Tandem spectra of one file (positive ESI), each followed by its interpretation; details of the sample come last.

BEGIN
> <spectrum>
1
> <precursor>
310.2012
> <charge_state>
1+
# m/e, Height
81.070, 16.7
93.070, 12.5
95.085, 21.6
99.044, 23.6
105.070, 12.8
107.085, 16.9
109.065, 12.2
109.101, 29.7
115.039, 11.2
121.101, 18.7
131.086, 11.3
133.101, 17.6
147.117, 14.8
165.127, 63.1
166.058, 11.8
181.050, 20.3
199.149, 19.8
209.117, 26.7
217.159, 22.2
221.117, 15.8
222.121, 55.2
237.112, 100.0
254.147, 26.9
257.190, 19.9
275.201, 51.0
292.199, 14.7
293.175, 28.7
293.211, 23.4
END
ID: Precursor loses NH3 to 293.175. Fragments: 237.112 C13H17O4+, 165.127 C11H17O+. C17H28NO4+; most likely C17H24O4 as [M+NH4]+. No structure assigned. Estimated probability 0.74. RT 10.1 min.

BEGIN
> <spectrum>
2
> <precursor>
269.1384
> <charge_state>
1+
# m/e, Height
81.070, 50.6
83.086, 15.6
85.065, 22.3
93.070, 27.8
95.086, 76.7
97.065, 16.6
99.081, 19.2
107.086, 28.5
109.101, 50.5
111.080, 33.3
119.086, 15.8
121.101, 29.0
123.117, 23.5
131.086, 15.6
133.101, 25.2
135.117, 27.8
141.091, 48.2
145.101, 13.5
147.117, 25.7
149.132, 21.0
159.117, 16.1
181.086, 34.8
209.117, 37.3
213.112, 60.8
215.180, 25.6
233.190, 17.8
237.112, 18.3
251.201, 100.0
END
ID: Precursor loses CH4O to 237.112, C2H4O2 to 209.117, C6H10O5 to 107.086. Ion formula probably C14H21O5+. Estimated probability 0.65. RT 10.1 min.

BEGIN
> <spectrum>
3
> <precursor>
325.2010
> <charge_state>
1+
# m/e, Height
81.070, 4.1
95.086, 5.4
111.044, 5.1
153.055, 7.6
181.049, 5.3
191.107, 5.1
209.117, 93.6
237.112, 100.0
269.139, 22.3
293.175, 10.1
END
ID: Precursor loses CH4O to 293.175, C4H8 to 269.139. Assigned ions: 237.112 C13H17O4+, 209.117 C12H17O3+. C18H29O5+; most likely C18H28O5 as [M+H]+. No structure assigned. Estimated probability 0.82. RT 10.1 min.

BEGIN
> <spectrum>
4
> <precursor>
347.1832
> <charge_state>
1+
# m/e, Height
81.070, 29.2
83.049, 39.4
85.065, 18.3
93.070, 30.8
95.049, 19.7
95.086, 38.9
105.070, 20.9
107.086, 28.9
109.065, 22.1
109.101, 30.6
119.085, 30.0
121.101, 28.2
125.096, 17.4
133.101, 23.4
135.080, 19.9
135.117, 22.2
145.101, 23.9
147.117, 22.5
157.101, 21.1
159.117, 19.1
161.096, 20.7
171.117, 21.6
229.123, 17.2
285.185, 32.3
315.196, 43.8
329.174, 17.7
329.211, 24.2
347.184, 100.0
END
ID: Main product ions: 119.085 C9H11+, 109.101 C8H13+, 95.086 C7H11+, 93.070 C7H9+, 83.049 C5H7O+, 81.070 C6H9+. Ion formula probably C18H28NaO5+. Estimated probability 0.65. RT 10.1 min.

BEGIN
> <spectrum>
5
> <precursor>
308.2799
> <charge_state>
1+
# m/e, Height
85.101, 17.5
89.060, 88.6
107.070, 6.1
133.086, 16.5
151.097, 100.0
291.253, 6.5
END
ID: Main product ions: 151.097 C6H15O4+, 85.101 C6H13+. [M+NH4]+ of C16H34O4; a weak lead is 2-[2-(2-decoxyethoxy)ethoxy]ethanol, CCCCCCCCCCOCCOCCOCCO or something close to it. Likely class: Organooxygen compounds. Estimated probability 0.56. RT 10.4 min.
Chance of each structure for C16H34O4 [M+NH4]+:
2-[2-(2-decoxyethoxy)ethoxy]ethanol, CCCCCCCCCCOCCOCCOCCO (0.56)
2-[2-[2-(8-methylnonoxy)ethoxy]ethoxy]ethanol, CC(C)CCCCCCCOCCOCCOCCO (0.11)
none of these (0.33)

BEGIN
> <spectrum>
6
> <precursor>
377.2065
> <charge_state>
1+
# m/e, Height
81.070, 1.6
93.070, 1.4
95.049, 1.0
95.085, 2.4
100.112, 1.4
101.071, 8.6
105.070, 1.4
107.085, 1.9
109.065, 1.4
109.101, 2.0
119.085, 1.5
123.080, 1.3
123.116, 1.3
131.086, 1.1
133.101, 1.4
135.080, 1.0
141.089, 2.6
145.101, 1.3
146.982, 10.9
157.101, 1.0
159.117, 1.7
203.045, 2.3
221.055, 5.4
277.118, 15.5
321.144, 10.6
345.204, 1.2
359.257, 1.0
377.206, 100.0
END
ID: Precursor loses C4H8 to 321.144. Low-mass fragments fit 159.117 C12H15+, 119.085 C9H11+, 109.101 C8H13+, 107.085 C8H11+, 101.071 C4H9N2O+, 100.112 C6H14N+, 95.085 C7H11+, 81.070 C6H9+. Ranked ion formulas (unconfirmed): C16H35NaO6P+ (score 0.12, explains 88%). RT 10.4 min.

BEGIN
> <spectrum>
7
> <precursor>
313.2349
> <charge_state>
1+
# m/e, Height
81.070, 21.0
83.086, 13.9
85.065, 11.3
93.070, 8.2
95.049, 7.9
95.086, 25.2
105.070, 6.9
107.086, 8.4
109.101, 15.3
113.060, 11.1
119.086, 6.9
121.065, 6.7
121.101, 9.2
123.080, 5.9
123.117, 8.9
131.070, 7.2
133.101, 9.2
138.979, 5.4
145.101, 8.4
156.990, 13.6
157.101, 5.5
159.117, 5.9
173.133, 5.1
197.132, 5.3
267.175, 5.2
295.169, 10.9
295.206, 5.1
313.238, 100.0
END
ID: Low-mass fragments fit 113.060 C6H9O2+, 109.101 C8H13+, 107.086 C8H11+, 95.086 C7H11+, 93.070 C7H9+, 85.065 C5H9O+, 83.086 C6H11+, 81.070 C6H9+. Ranked ion formulas (unconfirmed): C16H34NaO4+ (score 0.08, explains 95%). RT 10.4 min.

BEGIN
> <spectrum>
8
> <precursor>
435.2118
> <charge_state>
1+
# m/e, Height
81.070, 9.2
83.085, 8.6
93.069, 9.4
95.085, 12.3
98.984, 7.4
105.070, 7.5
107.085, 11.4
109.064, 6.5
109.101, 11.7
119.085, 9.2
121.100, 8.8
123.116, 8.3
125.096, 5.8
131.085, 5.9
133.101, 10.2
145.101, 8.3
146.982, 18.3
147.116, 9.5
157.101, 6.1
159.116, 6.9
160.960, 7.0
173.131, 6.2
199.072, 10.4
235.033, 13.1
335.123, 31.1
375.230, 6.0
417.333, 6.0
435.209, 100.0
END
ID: Low-mass fragments fit 109.101 C8H13+, 109.064 C7H9O+, 107.085 C8H11+, 105.070 C8H9+, 95.085 C7H11+, 93.069 C7H9+, 83.085 C6H11+, 81.070 C6H9+. RT 10.4 min.

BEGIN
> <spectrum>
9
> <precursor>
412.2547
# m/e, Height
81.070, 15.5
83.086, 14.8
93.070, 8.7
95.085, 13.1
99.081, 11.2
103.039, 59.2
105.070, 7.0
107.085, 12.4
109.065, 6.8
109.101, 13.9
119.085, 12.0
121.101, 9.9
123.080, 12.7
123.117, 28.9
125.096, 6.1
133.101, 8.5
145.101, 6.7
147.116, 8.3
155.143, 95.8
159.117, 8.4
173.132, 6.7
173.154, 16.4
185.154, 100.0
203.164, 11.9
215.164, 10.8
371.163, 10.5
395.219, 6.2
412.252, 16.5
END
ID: C18H38NO9+; most likely C18H34O9 as [M+NH4]+. No structure assigned. This scan alone may not settle the call. Estimated probability 0.89. RT 10.4 min.

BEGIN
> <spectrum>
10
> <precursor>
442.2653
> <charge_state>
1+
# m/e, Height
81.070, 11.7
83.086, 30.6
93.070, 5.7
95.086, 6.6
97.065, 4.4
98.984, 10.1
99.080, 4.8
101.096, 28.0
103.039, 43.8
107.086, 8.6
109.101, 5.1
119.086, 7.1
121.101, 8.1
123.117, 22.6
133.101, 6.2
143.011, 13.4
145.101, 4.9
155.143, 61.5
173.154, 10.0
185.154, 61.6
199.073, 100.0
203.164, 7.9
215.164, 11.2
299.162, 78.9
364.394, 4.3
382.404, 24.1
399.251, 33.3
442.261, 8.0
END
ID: C19H40NO10+; most likely C19H36O10 as [M+NH4]+. No structure assigned. This scan alone may not settle the call. Estimated probability 0.80. RT 10.4 min.

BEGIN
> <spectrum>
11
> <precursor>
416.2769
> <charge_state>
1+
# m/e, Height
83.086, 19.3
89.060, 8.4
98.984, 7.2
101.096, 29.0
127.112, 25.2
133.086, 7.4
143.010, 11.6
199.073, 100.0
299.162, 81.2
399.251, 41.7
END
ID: Fragments: 399.251 C18H40O7P+, 299.162 C12H28O6P+, 199.073 C6H16O5P+. [M+NH4]+ of C18H39O7P; probably Tri(butoxyethyl)phosphate, CCCCOCCOP(=O)(OCCOCCCC)OCCOCCCC or a near isomer. Estimated probability 0.89. RT 10.5 min.
Chance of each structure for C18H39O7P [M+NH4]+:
Tri(butoxyethyl)phosphate, CCCCOCCOP(=O)(OCCOCCCC)OCCOCCCC (0.41)
tris[2-(2-methylpropoxy)ethyl] phosphate, CC(C)COCCOP(=O)(OCCOCC(C)C)OCCOCC(C)C (0.05)
none of these (0.54)

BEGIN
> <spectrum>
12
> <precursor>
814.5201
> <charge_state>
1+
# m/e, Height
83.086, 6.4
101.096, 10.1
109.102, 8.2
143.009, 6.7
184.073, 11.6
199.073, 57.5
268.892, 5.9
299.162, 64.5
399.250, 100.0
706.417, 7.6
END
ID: Likely Tri(butoxyethyl)phosphate, CCCCOCCOP(=O)(OCCOCCCC)OCCOCCCC (C18H39O7P, [2M+NH4]+). Likely class: Organic phosphoric acids and derivatives. Another ion of the same compound would help confirm this. Estimated probability 0.84. RT 10.5 min.

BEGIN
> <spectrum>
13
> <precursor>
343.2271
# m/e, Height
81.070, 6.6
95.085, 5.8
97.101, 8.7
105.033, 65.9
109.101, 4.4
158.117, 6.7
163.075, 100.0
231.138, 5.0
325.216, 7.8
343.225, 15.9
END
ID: Ion formula C22H31O3+; adduct and structure open. This scan alone may not settle the call. Estimated probability 0.96. RT 10.5 min.

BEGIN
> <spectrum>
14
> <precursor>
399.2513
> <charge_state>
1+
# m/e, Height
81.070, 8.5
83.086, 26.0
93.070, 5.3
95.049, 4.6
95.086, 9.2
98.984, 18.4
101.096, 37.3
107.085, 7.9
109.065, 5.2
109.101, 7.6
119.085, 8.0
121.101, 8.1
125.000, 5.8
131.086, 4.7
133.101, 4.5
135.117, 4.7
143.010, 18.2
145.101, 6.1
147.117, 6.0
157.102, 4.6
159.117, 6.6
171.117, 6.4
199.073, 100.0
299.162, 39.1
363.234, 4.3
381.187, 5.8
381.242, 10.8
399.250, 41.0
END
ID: Assigned ions: 299.162 C12H28O6P+, 199.073 C6H16O5P+, 101.096 C6H13O+, 83.086 C6H11+. Likely Tri(butoxyethyl)phosphate, CCCCOCCOP(=O)(OCCOCCCC)OCCOCCCC (C18H39O7P, [M+H]+). Likely class: Organic phosphoric acids and derivatives. Estimated probability 0.89. RT 10.5 min.
Chance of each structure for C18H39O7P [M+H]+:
Tri(butoxyethyl)phosphate, CCCCOCCOP(=O)(OCCOCCCC)OCCOCCCC (0.89)
none of these (0.11)

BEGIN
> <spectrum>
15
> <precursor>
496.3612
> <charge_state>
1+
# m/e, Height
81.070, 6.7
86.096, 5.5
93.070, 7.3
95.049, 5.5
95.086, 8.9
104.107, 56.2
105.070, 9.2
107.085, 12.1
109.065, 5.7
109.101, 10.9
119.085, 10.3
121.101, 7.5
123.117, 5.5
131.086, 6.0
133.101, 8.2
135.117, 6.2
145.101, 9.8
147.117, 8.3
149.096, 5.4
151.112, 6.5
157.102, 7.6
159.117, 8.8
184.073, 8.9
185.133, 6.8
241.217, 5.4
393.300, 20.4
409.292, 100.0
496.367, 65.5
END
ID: Low-mass fragments fit 159.117 C12H15+, 145.101 C11H13+, 119.085 C9H11+, 109.101 C8H13+, 107.085 C8H11+, 105.070 C8H9+, 104.107 C5H14NO+, 95.086 C7H11+. Often a marker: 104.107 (choline); isomers are possible. Ranked ion formulas (unconfirmed): C32H50NOS+ (score 0.42, explains 86%); C26H51NNaO6+ (score 0.08, explains 96%). RT 10.6 min.

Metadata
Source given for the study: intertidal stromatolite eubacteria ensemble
MS platform: Q Exactive
Setting: stromatolite barrage pool
Method: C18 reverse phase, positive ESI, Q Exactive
Material: pool water (dissolved organic matter)
Extract: methanol (100%)
Site: S4
Project: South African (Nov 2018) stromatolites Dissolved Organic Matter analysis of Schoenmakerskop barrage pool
